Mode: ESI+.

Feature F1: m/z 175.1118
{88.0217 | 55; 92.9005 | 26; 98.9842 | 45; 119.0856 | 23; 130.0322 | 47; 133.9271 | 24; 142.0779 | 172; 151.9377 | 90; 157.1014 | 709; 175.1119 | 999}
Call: C12H15O+; most likely C12H14O as [M+H]+. No structure assigned. Estimated probability 0.86. RT 254 s.
Peak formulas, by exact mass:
142.0779 = C11H10+•
157.1014 = C12H13+ (H2O lost)
175.1119 = C12H15O+ (precursor)

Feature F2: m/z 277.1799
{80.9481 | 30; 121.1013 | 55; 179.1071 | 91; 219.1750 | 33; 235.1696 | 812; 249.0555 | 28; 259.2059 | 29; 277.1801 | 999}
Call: C17H25O3+; most likely C17H24O3 as [M+H]+. No structure assigned. Estimated probability 0.72. RT 318 s.
Peak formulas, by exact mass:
121.1013 = C9H13+
179.1071 = C11H15O2+ (C6H10O lost)
219.1750 = C15H23O+ (C2H2O2 lost)
235.1696 = C15H23O2+ (C2H2O lost)
277.1801 = C17H25O3+ (precursor)
Chance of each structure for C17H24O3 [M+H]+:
(3,6-ditert-butyl-2-formylphenyl) acetate, CC(=O)Oc1c(C(C)(C)C)ccc(C(C)(C)C)c1C=O: 0.09
(2,6-ditert-butyl-4-formylphenyl) acetate, CC(=O)Oc1c(C(C)(C)C)cc(C=O)cc1C(C)(C)C: 0.04
CC(=O)OC=C1C=C(C(C)(C)C)C(=O)C(C(C)(C)C)=C1: 0.03
something else: 0.84

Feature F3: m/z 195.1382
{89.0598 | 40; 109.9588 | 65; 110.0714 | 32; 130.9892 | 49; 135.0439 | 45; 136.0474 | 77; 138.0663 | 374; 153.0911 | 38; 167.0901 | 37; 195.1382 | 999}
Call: C12H19O2+; most likely C12H18O2 as [M+H]+. No structure assigned. RT 330 s.

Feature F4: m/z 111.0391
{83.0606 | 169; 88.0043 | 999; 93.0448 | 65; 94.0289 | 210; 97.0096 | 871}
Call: No annotation. RT 361 s.

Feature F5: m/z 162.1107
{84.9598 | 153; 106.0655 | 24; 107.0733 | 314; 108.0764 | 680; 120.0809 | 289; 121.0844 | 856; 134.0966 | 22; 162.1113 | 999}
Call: Composition C10H13N2+; not identified further. What was isolated is the M+1 isotope of that ion. RT 207 s.

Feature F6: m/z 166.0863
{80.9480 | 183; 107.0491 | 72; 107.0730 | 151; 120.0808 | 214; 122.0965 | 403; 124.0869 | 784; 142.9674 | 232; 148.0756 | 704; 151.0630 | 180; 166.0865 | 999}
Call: C9H12NO2+; most likely C9H11NO2 as [M+H]+. No structure assigned. Estimated probability 0.97. RT 378 s.
Peak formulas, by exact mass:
107.0491 = C7H7O+ (C2H5NO lost)
107.0730 = C7H9N+•
120.0808 = C8H10N+ (CH2O2 lost)
122.0965 = C8H12N+ (CO2 lost)
148.0756 = C9H10NO+ (H2O lost)
151.0630 = C8H9NO2+•
166.0865 = C9H12NO2+ (precursor)

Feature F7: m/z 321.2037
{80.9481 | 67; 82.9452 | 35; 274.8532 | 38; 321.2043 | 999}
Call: Composition C17H30NaO4+; not identified further. Another ion of the same compound would help confirm this. RT 332 s.

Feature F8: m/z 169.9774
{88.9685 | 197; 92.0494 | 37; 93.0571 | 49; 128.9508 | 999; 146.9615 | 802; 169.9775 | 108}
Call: Reads as inorganic or metal-containing ion. Estimated probability 0.80. RT 347 s.

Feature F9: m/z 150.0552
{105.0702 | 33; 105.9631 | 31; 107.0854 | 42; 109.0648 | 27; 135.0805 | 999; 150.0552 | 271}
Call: Tentative composition C8H8NO2+. Some main peaks are unassigned, so the spectrum may be mixed. RT 257 s.

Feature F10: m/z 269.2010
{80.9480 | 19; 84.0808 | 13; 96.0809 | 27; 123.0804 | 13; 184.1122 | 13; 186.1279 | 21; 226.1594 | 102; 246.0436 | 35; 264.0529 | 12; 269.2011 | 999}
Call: Tentative composition C18H25N2+. Estimated probability 0.83. RT 176 s.
Peak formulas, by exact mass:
84.0808 = C5H10N+
96.0809 = C6H10N+
184.1122 = C13H14N+ (C5H11N lost)
186.1279 = C13H16N+ (C5H9N lost)
226.1594 = C16H20N+ (C2H5N lost)
269.2011 = C18H25N2+ (precursor)

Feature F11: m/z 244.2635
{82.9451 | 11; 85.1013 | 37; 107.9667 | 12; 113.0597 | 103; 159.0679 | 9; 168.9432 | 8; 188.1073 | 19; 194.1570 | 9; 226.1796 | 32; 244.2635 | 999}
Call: Tentative composition C15H34NO+. RT 251 s.

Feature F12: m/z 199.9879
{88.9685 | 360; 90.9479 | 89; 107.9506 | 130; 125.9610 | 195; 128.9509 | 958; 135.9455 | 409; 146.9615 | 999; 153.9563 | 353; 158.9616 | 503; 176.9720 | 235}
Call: Reads as inorganic or metal-containing ion. Estimated probability 0.80. RT 347 s.

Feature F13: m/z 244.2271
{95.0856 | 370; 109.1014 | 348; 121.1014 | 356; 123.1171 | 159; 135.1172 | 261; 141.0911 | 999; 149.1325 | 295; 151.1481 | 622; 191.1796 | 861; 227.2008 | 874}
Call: Composition C14H30NO2+; not identified further. Estimated probability 1.00. RT 271 s.
Peak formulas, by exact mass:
95.0856 = C7H11+
109.1014 = C8H13+
121.1014 = C9H13+
123.1171 = C9H15+
149.1325 = C11H17+ (C3H13NO2 lost)
151.1481 = C11H19+ (C3H11NO2 lost)
191.1796 = C14H23+ (2 H2O + NH3 lost)
227.2008 = C14H27O2+ (NH3 lost)

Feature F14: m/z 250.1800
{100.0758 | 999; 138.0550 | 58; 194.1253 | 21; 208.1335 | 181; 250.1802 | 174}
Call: Tentative composition C15H24NO2+. Estimated probability 0.56. RT 320 s.
Peak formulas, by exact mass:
100.0758 = C5H10NO+
138.0550 = C7H8NO2+
208.1335 = C12H18NO2+ (C3H6 lost)
250.1802 = C15H24NO2+ (precursor)

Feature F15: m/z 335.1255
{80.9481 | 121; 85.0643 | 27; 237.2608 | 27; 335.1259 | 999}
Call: Tentative composition C19H20NaO4+. A better scan would help confirm this. RT 326 s.

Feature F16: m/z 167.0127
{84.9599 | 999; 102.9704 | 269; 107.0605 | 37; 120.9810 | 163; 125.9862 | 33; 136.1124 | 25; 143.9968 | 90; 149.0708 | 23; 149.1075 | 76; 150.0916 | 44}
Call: Reads as inorganic or metal-containing ion. Estimated probability 0.80. RT 23 s.

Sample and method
Source: Homo sapiens
MS platform: Q Exactive
Sample: clinical group: no disease reported; extract: methanol-water (1:1); method: C18 reverse phase, ESI positive, Q Exactive; material: tooth powder
Project: phase2 1000 teeth
MassIVE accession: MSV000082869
